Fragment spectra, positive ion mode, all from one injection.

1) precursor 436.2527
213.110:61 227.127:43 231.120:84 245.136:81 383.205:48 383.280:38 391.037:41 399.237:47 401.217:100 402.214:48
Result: Composition C20H38NO9+; not identified further. This scan alone may not settle the call. Eluted at 252 s.

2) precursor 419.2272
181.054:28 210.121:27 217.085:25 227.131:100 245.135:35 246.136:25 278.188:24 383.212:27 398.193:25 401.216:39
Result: Tentative composition C20H35O9+. This scan alone may not settle the call. Some main peaks are unassigned, so the spectrum may be mixed. Eluted at 252 s.

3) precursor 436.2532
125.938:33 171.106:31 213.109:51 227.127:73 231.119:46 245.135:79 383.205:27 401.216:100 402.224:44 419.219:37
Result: Composition C20H38NO9+; not identified further. This scan alone may not settle the call. Eluted at 255 s.

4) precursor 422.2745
125.095:75[C8H13O+] 171.101:23[C9H15O3+] 189.113:26[C9H17O4+] 217.144:67[C11H21O4+] 227.128:34[C12H19O4+] 245.138:95[C12H21O5+] 246.144:18 369.225:39[C20H33O6+ (loss of 2 H2O + NH3)] 387.239:100[C20H35O7+ (loss of H2O + NH3)] 388.239:22
Result: Tentative composition C20H40NO8+. Eluted at 255 s.

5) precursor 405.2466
157.081:42[C9H11F2+] 169.126:38 173.139:31 189.113:33[C9H17O4+] 199.074:31 207.097:31[C13H13F2+] 217.144:67[C11H21O4+] 227.129:52 245.139:100[C12H21O5+] 387.280:35
Result: Tentative composition C21H35F2O5+. This scan alone may not settle the call. Confidence 0.70. Eluted at 256 s.
Structure candidates for C21H34F2O5 [M+H]+, most likely first: cobiprostone, CCC(C)CC(F)(F)C1(O)CCC2C(CC(=O)C2CCCCCCC(=O)O)O1, p=31%; none of these, p=69%

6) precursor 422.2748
126.096:18 171.106:18 217.140:37 227.127:44 245.136:31 387.235:100[C21H33F2O4+ (loss of H2O + NH3)] 387.280:18 388.240:29 405.239:22 420.379:20
Result: Tentative composition C21H38F2NO5+. This scan alone may not settle the call. Confidence 0.71. Eluted at 259 s.
Structure candidates for C21H34F2O5 [M+NH4]+, most likely first: cobiprostone, CCC(C)CC(F)(F)C1(O)CCC2C(CC(=O)C2CCCCCCC(=O)O)O1, p=31%; none of these, p=69%

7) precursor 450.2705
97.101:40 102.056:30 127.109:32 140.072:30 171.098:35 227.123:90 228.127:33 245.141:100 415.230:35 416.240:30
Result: Composition C21H40NO9+; not identified further. This scan alone may not settle the call. Some main peaks are unassigned, so the spectrum may be mixed. Eluted at 263 s.

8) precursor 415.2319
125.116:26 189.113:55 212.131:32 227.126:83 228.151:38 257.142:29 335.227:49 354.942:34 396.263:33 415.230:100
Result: Composition C21H35O8+; not identified further. This ion alone may not settle the call. Some main peaks are unassigned, so the spectrum may be mixed. Eluted at 264 s.

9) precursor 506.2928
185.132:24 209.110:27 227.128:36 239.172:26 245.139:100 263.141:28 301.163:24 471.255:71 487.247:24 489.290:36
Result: Formula candidates: C28H44NO5S+, score 0.17. Losses from the precursor: H2O + NH3 to 471.255. Eluted at 265 s.

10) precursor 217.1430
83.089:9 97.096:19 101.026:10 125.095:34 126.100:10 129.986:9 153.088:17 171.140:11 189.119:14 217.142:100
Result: Composition C11H21O4+; not identified further. Eluted at 267 s.

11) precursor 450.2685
125.095:38[C8H13O+] 126.099:21 183.106:20 189.112:65[C9H17O4+] 227.026:21 227.125:90 245.137:73[C12H21O5+] 337.090:20 415.233:100[C21H35O8+ (loss of H2O + NH3)] 416.228:55[C20H34NO8+ (loss of CH6O)]
Result: Composition C21H40NO9+; not identified further. Class: Glycerolipids. This scan alone may not settle the call. Confidence 0.98. Eluted at 267 s.

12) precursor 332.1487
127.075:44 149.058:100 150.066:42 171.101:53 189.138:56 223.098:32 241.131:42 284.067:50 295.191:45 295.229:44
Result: Tentative composition C18H22NO5+. This scan alone may not settle the call. Eluted at 270 s.

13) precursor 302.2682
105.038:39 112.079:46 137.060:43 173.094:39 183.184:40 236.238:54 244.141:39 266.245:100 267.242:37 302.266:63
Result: Tentative composition C17H36NO3+. This scan alone may not settle the call. Some main peaks are unassigned, so the spectrum may be mixed. Eluted at 281 s.

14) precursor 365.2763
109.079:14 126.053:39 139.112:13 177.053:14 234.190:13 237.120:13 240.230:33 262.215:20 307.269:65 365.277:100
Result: Tentative composition C19H38N2NaO3+. This scan alone may not settle the call. Eluted at 284 s.

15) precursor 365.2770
126.052:11[C4H9NNaO2+] 240.231:13[C15H30NO+] 241.231:3 262.211:16 263.215:3 307.271:17[C17H36N2NaO+ (loss of C2H2O2)] 308.274:4 317.204:2 321.287:3[C18H38N2NaO+ (loss of CO2)] 365.278:100[C19H38N2NaO3+ (precursor)]
Result: Lauramidopropyl betaine, CCCCCCCCCCCC(=O)NCCC[N+](C)(C)CC(=O)[O-] or a close isomer (C19H38N2O3, [M+Na]+). This scan alone may not settle the call. Confidence 0.93. Eluted at 285 s.
Structure candidates for C19H38N2O3 [M+Na]+, most likely first: Lauramidopropyl betaine, CCCCCCCCCCCC(=O)NCCC[N+](C)(C)CC(=O)[O-], p=93%; none of these, p=7%

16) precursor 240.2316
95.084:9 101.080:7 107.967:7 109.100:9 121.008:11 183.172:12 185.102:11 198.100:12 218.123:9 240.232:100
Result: Composition C15H30NO+; not identified further. May be an in-source fragment. Eluted at 287 s.

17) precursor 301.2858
95.086:5[C7H11+] 121.100:5 129.031:5 165.163:4[C12H21+] 183.173:6[C12H23O+] 240.232:100[C15H30NO+ (loss of C2H7NO)] 240.277:5 241.235:18 283.177:5 301.282:48[C17H37N2O2+ (precursor)]
Result: Ion C17H37N2O2+, likely [M+H]+ of C17H36N2O2; structure open. This scan alone may not settle the call. Confidence 0.78. Eluted at 290 s.
Structure candidates, most likely first: lauramidopropyl dimethylamine oxide, CCCCCCCCCCCC(=O)NCCC[N+](C)(C)[O-] as [M+H]+, p=23%; N-[3-(2-aminoethoxy)propyl]dodecanamide, CCCCCCCCCCCC(=O)NCCCOCCN as [M+H]+, p=6%; 3-(dodecanoylamino)propyl-hydroxy-dimethylazanium, CCCCCCCCCCCC(=O)NCCC[N+](C)(C)O as [M]+, p=5%; N-[3-(1-hydroxyethylamino)propyl]dodecanamide, CCCCCCCCCCCC(=O)NCCCNC(C)O as [M+H]+, p=4%; N-[3-(2-hydroxyethylamino)propyl]dodecanamide, CCCCCCCCCCCC(=O)NCCCNCCO as [M+H]+, p=4%; none of these, p=58%

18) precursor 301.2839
121.102:3 123.043:2 183.176:6 228.923:3 240.231:100[C15H30NO+ (loss of C2H7NO)] 241.234:13 242.238:4 242.838:3 283.177:4 301.285:56[C17H37N2O2+ (precursor)]
Result: Ion C17H37N2O2+, likely [M+H]+ of C17H36N2O2; structure open. This scan alone may not settle the call. Confidence 0.78. Eluted at 291 s.
Structure candidates, most likely first: lauramidopropyl dimethylamine oxide, CCCCCCCCCCCC(=O)NCCC[N+](C)(C)[O-] as [M+H]+, p=23%; N-[3-(2-aminoethoxy)propyl]dodecanamide, CCCCCCCCCCCC(=O)NCCCOCCN as [M+H]+, p=6%; 3-(dodecanoylamino)propyl-hydroxy-dimethylazanium, CCCCCCCCCCCC(=O)NCCC[N+](C)(C)O as [M]+, p=5%; N-[3-(1-hydroxyethylamino)propyl]dodecanamide, CCCCCCCCCCCC(=O)NCCCNC(C)O as [M+H]+, p=4%; N-[3-(2-hydroxyethylamino)propyl]dodecanamide, CCCCCCCCCCCC(=O)NCCCNCCO as [M+H]+, p=4%; none of these, p=58%

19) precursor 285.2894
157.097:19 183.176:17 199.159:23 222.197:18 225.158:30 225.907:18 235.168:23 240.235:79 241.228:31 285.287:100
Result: Composition C17H37N2O+; not identified further. This scan alone may not settle the call. Some main peaks are unassigned, so the spectrum may be mixed. Eluted at 292 s.

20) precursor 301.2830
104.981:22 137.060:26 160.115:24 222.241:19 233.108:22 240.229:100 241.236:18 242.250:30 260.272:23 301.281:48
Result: Tentative composition C17H37N2O2+. This scan alone may not settle the call. Some main peaks are unassigned, so the spectrum may be mixed. Eluted at 294 s.

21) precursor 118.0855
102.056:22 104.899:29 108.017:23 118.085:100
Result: Tentative composition C5H12NO2+. Eluted at 295 s.

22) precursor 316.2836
96.087:14 193.941:11 197.186:9 250.252:33[C17H32N+ (loss of CH6O3)] 263.238:10[C18H31O+ (loss of 2 H2O + NH3)] 278.250:17 280.262:100[C18H34NO+ (loss of 2 H2O)] 281.266:15 298.278:17 316.284:27[C18H38NO3+ (precursor)]
Result: Tentative composition C18H38NO3+. Confidence 0.66. Eluted at 301 s.

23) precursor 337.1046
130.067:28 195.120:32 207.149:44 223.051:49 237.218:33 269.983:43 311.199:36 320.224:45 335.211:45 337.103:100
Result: Tentative composition C18H18NaO5+. This ion alone may not settle the call. Some main peaks are unassigned, so the spectrum may be mixed. Eluted at 315 s.

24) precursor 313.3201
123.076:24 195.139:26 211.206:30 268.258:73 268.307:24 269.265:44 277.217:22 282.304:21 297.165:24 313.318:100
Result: Tentative composition C19H41N2O+. This scan alone may not settle the call. Some main peaks are unassigned, so the spectrum may be mixed. Eluted at 331 s.

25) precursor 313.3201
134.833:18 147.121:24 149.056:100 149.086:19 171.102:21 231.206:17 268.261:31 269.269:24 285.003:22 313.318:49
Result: Composition C19H41N2O+; not identified further. This scan alone may not settle the call. Some main peaks are unassigned, so the spectrum may be mixed. Eluted at 333 s.

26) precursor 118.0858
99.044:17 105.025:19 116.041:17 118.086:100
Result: Tentative composition C5H12NO2+. Eluted at 333 s.

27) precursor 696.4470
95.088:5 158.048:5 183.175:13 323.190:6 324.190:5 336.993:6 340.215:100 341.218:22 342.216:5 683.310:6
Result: Formula candidates: C34H67NO11P+, score 0.10. Eluted at 338 s.

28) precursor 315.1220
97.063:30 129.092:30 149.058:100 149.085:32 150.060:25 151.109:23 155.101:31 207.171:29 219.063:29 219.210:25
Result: Tentative composition C18H19O5+. This scan alone may not settle the call. Some main peaks are unassigned, so the spectrum may be mixed. Eluted at 339 s.

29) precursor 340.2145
95.084:8 109.099:14 158.049:31 165.168:7 183.174:100[C12H23O+] 184.175:20 200.201:10[C12H26NO+] 283.224:7 323.189:36[C15H31O5S+ (loss of NH3)] 340.215:19[C15H34NO5S+ (precursor)]
Result: Tentative composition C15H34NO5S+. This ion alone may not settle the call. Confidence 0.52. Eluted at 340 s.

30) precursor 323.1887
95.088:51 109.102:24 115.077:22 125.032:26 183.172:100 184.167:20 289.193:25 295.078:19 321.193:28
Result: Tentative composition C15H31O5S+. Some main peaks are unassigned, so the spectrum may be mixed. Eluted at 341 s.

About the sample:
Source: Homo sapiens
Instrument: maXis
Sample metadata: material: skin swab, Face; time: week 1.5; treatment: no beauty products; clinical group: healthy; method: C18 positive ESI, maXis Q-TOF
Study: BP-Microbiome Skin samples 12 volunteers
